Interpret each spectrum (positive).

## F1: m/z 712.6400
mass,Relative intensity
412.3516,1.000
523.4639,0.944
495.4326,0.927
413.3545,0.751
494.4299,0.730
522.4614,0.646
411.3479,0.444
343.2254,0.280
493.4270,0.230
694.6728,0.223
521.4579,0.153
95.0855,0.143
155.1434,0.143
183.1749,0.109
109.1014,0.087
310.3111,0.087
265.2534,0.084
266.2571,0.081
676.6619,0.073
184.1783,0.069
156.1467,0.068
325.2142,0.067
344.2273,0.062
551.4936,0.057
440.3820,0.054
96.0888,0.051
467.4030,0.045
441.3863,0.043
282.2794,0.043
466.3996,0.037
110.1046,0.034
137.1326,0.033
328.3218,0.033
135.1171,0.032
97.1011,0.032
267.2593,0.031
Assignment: Fragments with one fitting formula: 155.1434 C10H19O+, 109.1014 C8H13+, 95.0855 C7H11+. Formula: undetermined. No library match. Observed at 25.3 min.

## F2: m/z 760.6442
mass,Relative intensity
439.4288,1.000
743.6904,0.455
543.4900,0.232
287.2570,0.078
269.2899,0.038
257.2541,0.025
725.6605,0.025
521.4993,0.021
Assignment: Ion formula probably C47H86NO6+. Observed at 25.2 min.

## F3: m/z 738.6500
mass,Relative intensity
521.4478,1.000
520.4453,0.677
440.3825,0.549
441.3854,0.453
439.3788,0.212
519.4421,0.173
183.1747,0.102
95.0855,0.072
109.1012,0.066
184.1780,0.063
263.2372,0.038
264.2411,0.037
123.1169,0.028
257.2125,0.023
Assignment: Fragments with one fitting formula: 109.1012 C8H13+, 95.0855 C7H11+. Formula: undetermined. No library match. Observed at 25.4 min.

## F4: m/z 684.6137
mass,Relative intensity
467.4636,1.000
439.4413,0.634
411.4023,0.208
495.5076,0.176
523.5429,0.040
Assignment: Composition C41H82NO6+; not identified further. This scan alone may not settle the call. Observed at 25.3 min.

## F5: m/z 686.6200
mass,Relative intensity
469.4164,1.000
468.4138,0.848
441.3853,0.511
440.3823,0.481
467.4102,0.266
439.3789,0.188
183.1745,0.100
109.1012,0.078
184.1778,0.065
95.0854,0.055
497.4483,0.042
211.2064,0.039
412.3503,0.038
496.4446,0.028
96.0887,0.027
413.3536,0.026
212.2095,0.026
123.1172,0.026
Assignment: Composition C41H82NO6+; not identified further. What was isolated is the M+2 isotope of that ion. Observed at 25.2 min.

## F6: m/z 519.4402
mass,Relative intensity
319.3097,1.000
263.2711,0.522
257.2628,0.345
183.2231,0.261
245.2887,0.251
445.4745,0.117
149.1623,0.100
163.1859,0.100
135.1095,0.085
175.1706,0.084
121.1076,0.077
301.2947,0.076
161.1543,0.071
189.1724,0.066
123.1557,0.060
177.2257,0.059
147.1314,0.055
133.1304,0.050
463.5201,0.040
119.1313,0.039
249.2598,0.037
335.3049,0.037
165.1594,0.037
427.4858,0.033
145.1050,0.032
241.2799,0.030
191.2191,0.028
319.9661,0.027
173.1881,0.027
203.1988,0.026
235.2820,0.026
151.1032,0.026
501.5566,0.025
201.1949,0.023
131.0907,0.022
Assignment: Ion formula probably C33H59O4+. This scan alone may not settle the call. Observed at 25.3 min.

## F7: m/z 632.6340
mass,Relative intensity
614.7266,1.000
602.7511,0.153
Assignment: Ion formula probably C42H82NO2+. This scan alone may not settle the call. Some main peaks are unassigned, so the spectrum may be mixed. Observed at 25.3 min.

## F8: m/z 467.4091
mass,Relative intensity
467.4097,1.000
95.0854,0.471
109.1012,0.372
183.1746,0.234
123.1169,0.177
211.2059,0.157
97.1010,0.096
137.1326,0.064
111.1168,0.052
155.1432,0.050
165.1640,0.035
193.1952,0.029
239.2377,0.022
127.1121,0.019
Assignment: Ion formula probably C29H55O4+. Likely class: Glycerolipids. Observed at 25.3 min.

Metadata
Organism or sample type: Homo sapiens
MS platform: LTQ Velos ETD
Study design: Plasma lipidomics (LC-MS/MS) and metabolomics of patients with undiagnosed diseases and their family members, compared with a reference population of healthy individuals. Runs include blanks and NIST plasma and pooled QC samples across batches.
Method: LC-MS/MS lipidomics, positive mode
Material: blood plasma
Data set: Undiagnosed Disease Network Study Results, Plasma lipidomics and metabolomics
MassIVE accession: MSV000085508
